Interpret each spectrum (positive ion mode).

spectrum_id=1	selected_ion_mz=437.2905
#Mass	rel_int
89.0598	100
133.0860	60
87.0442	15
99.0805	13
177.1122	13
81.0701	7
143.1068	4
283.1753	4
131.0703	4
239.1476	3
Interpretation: Small ions: 133.0860 C6H13O3+, 99.0805 C6H11O+, 89.0598 C4H9O2+, 87.0442 C4H7O2+, 81.0701 C6H9+. Ranked ion formulas (unconfirmed): C25H41O6+ (score 0.19, explains 71%). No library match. tR 6.0 min.

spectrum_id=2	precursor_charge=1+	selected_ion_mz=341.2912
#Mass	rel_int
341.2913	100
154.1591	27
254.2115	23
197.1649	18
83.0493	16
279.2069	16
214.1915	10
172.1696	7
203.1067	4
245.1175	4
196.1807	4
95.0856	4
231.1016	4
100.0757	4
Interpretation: Ion formula probably C18H37N4O2+. tR 6.1 min.
Annotated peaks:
83.0493 C5H7O+
95.0856 C7H11+
100.0757 C5H10NO+
154.1591 C10H20N+
172.1696 C10H22NO+
196.1807 C11H22N3+
197.1649 C11H21N2O+
214.1915 C11H24N3O+
254.2115 C15H28NO2+ loss of C3H9N3
341.2913 C18H37N4O2+ precursor

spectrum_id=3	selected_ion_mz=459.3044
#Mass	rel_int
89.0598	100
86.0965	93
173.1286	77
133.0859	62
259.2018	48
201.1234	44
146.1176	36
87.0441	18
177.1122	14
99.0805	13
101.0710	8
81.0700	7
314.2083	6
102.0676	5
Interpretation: Small ions: 173.1286 C8H17N2O2+, 146.1176 C7H16NO2+, 133.0859 C6H13O3+, 101.0710 C4H9N2O+, 99.0805 C6H11O+, 89.0598 C4H9O2+, 87.0441 C4H7O2+, 86.0965 C5H12N+, 81.0700 C6H9+. No formula scored well. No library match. tR 6.1 min.

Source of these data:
Source given for the study: environmental samples
Acquired on: Q Exactive
Study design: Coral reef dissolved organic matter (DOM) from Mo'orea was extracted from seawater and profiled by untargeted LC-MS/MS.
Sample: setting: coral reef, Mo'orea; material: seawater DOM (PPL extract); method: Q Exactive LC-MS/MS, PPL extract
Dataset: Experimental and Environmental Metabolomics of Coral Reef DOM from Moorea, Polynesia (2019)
